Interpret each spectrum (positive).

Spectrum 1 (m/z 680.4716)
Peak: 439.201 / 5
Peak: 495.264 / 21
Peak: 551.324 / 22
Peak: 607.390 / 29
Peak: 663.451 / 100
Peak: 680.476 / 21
Neutral losses: NH3 to 663.451. Ranked ion formulas (unconfirmed): C35H70NO9S+ (score 0.15, explains 100%). RT 13.8 min.

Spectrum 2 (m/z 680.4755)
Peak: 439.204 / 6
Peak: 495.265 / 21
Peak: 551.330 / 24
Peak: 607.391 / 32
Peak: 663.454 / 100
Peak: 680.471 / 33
[M+NH4]+ of C42H63O4P; probably Tris(2,4-di-tert-butylphenyl)phosphate, CC(C)(C)c1ccc(OP(=O)(Oc2ccc(C(C)(C)C)cc2C(C)(C)C)Oc2ccc(C(C)(C)C)cc2C(C)(C)C)c(C(C)(C)C)c1 or a near isomer. Likely class: Organic phosphoric acids and derivatives. (p = 0.78). RT 14.4 min.
Structure candidates for C42H63O4P [M+NH4]+, most likely first: 0.36 Tris(2,4-di-tert-butylphenyl)phosphate, CC(C)(C)c1ccc(OP(=O)(Oc2ccc(C(C)(C)C)cc2C(C)(C)C)Oc2ccc(C(C)(C)C)cc2C(C)(C)C)c(C(C)(C)C)c1; 0.04 tris(3,5-ditert-butylphenyl) phosphate, CC(C)(C)c1cc(OP(=O)(Oc2cc(C(C)(C)C)cc(C(C)(C)C)c2)Oc2cc(C(C)(C)C)cc(C(C)(C)C)c2)cc(C(C)(C)C)c1; 0.60 none of these
Peak formulas, by exact mass: 663.454 C42H64O4P+ (NH3 lost); 607.391 C38H56O4P+ (C4H11N lost); 551.330 C34H48O4P+ (C8H19N lost); 495.265 C30H40O4P+ (C12H27N lost); 439.204 C26H32O4P+

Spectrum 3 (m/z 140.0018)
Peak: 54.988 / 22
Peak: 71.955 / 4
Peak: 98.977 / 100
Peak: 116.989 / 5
Likely inorganic or metal-containing ion. (p = 0.80). RT 18.0 min.

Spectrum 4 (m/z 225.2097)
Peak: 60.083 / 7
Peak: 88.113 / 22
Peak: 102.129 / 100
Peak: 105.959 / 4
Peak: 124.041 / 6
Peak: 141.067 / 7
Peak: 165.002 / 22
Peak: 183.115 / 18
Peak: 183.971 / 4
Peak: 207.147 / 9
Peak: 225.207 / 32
By mass alone: 102.129 C6H16N+, 88.113 C5H14N+. RT 14.0 min.

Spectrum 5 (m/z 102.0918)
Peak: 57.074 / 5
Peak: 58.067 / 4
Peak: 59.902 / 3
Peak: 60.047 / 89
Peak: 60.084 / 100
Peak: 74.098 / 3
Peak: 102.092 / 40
Tentative composition C5H12NO+. RT 18.1 min.

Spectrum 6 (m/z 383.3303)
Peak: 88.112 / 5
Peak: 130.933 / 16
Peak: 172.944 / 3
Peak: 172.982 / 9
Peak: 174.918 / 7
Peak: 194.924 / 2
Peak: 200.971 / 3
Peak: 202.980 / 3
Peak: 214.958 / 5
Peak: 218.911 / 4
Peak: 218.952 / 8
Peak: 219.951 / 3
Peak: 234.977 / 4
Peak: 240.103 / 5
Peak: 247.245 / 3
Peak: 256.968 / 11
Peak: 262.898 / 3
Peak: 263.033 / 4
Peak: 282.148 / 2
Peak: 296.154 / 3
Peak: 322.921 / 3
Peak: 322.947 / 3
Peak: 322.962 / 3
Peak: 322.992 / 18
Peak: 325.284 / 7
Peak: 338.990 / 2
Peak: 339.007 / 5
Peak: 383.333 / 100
By mass alone: 88.112 C5H14N+. RT 18.1 min.

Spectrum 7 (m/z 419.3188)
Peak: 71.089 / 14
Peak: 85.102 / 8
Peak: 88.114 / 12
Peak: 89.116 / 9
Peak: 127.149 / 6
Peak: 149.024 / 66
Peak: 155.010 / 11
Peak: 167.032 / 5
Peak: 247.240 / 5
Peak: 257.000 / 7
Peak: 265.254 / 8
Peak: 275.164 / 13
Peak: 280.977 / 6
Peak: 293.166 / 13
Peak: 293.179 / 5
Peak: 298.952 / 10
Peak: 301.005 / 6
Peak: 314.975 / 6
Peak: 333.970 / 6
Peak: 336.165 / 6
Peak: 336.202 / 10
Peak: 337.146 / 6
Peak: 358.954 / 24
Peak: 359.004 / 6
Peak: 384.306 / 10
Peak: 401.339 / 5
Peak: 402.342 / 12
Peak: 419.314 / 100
By mass alone: 127.149 C9H19+, 85.102 C6H13+. RT 16.0 min.

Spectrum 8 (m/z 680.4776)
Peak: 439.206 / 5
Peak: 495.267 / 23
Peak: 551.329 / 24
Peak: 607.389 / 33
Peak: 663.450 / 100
[M+NH4]+ of C42H63O4P; probably Tris(2,4-di-tert-butylphenyl)phosphate, CC(C)(C)c1ccc(OP(=O)(Oc2ccc(C(C)(C)C)cc2C(C)(C)C)Oc2ccc(C(C)(C)C)cc2C(C)(C)C)c(C(C)(C)C)c1 or a near isomer. Likely class: Organic phosphoric acids and derivatives. (p = 0.78). RT 17.7 min.
Structure candidates for C42H63O4P [M+NH4]+, most likely first: 0.36 Tris(2,4-di-tert-butylphenyl)phosphate, CC(C)(C)c1ccc(OP(=O)(Oc2ccc(C(C)(C)C)cc2C(C)(C)C)Oc2ccc(C(C)(C)C)cc2C(C)(C)C)c(C(C)(C)C)c1; 0.04 tris(3,5-ditert-butylphenyl) phosphate, CC(C)(C)c1cc(OP(=O)(Oc2cc(C(C)(C)C)cc(C(C)(C)C)c2)Oc2cc(C(C)(C)C)cc(C(C)(C)C)c2)cc(C(C)(C)C)c1; 0.60 none of these
Peak formulas, by exact mass: 663.450 C42H64O4P+ (NH3 lost); 607.389 C38H56O4P+ (C4H11N lost); 551.329 C34H48O4P+ (C8H19N lost); 495.267 C30H40O4P+ (C12H27N lost); 439.206 C26H32O4P+

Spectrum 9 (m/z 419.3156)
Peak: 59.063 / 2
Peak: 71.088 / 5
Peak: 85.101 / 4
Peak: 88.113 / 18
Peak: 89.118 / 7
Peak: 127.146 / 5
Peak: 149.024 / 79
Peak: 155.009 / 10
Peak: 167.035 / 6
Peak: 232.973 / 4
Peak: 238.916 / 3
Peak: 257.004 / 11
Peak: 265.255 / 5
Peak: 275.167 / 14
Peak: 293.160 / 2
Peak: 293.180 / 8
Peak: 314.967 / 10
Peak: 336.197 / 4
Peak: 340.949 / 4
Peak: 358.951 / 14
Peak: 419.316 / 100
By mass alone: 88.113 C5H14N+, 85.101 C6H13+. RT 16.9 min.

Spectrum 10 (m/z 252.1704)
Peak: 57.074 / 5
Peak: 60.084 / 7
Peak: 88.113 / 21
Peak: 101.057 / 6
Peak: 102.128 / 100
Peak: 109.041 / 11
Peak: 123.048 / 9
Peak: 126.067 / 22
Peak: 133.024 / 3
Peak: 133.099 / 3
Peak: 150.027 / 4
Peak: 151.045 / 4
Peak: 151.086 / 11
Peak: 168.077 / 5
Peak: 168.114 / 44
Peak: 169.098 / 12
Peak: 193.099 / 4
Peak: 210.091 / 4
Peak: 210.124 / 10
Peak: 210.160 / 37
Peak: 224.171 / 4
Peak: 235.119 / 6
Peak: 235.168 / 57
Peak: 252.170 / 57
Neutral losses: C2H2O to 210.160. By mass alone: 102.128 C6H16N+, 88.113 C5H14N+. Ranked ion formulas (unconfirmed): C13H22N3O2+ (score 0.43, explains 71%). RT 17.9 min.

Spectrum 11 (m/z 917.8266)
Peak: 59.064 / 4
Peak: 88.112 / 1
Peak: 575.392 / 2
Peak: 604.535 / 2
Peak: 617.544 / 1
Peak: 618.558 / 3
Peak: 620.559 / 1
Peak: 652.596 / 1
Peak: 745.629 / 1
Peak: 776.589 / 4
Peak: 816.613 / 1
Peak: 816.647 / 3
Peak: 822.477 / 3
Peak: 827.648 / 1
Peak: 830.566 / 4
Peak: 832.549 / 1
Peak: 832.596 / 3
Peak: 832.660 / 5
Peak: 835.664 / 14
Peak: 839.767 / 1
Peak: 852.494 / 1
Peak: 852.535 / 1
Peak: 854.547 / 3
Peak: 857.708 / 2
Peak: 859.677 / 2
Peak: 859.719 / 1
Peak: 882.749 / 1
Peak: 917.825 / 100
Tentative composition C57H109N2O6+. This ion alone may not settle the call. RT 16.1 min.

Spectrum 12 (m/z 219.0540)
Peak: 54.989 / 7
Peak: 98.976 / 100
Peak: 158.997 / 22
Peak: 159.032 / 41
Likely metal adduct ion. (p = 0.60). RT 18.0 min.

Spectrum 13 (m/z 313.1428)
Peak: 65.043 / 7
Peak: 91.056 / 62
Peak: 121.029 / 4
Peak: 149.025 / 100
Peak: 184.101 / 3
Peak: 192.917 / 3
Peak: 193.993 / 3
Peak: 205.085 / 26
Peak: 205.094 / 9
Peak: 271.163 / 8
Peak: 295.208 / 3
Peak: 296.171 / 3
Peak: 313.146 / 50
Composition C19H21O4+; not identified further. This scan alone may not settle the call. Much of the strong signal is not assigned to this ion. RT 18.0 min.

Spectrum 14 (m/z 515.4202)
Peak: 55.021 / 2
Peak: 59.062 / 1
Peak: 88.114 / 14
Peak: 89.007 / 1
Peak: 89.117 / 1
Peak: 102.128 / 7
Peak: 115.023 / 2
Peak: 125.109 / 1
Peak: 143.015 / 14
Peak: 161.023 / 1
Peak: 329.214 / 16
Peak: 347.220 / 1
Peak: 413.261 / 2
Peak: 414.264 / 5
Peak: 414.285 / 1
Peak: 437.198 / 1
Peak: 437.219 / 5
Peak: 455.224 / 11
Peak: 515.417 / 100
By mass alone: 125.109 C7H13N2+, 102.128 C6H16N+. RT 14.6 min.

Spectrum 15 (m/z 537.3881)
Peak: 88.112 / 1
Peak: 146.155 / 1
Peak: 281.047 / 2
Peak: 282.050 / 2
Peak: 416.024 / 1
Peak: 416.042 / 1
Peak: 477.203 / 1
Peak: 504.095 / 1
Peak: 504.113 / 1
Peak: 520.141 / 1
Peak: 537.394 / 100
By mass alone: 146.155 C8H20NO+, 88.112 C5H14N+. RT 16.8 min.

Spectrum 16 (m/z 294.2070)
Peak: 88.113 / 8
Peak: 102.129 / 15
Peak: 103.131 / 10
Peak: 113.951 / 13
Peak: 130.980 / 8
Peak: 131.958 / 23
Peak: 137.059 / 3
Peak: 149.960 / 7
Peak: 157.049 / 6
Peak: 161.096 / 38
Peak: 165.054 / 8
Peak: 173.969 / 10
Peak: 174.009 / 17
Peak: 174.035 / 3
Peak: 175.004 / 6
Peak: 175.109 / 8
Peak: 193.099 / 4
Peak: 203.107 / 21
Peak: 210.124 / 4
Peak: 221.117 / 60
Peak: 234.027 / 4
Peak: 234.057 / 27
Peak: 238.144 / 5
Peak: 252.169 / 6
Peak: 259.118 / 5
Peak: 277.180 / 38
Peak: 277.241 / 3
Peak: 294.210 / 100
Ranked ion formulas (unconfirmed): C17H28NO3+ (score 0.55, explains 37%). If C17H28NO3+: fragment formulas: 277.180 C17H25O3+, 238.144 C13H20NO3+, 221.117 C13H17O3+, 165.054 C9H9O3+, 161.096 C11H13O+, 88.113 C5H14N+. RT 17.3 min.

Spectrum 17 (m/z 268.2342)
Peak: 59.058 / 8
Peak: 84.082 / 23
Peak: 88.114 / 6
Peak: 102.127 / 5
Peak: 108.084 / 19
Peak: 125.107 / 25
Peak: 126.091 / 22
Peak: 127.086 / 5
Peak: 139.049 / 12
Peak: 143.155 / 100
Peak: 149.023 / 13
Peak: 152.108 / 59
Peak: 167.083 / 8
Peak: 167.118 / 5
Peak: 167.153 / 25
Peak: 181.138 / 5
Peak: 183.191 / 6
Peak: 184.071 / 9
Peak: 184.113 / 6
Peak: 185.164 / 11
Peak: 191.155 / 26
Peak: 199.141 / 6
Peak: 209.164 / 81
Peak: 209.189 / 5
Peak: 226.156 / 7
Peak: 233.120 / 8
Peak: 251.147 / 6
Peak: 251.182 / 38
Unknown. RT 13.9 min.

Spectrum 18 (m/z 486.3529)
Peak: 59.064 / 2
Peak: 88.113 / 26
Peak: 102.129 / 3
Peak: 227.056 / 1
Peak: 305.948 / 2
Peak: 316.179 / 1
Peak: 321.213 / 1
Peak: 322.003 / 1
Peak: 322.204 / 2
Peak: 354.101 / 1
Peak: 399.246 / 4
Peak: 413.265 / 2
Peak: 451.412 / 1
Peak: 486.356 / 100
By mass alone: 102.129 C6H16N+, 88.113 C5H14N+. RT 15.1 min.

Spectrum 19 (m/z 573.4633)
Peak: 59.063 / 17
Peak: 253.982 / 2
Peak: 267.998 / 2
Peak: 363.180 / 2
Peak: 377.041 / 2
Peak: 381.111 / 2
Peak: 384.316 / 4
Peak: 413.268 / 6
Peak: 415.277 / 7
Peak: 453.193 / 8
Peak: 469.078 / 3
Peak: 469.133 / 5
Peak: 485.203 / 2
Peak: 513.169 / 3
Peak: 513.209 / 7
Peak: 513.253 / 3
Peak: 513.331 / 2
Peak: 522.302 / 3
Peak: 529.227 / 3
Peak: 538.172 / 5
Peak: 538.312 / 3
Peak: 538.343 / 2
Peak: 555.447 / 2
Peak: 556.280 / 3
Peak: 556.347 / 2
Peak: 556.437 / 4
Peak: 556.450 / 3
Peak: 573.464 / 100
Neutral losses: NH3 to 556.437. RT 16.6 min.

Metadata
Source: Mus musculus
Genotype: db/db
Health: diabetic
Material: sciatic nerve
Enos background: +/+
Title: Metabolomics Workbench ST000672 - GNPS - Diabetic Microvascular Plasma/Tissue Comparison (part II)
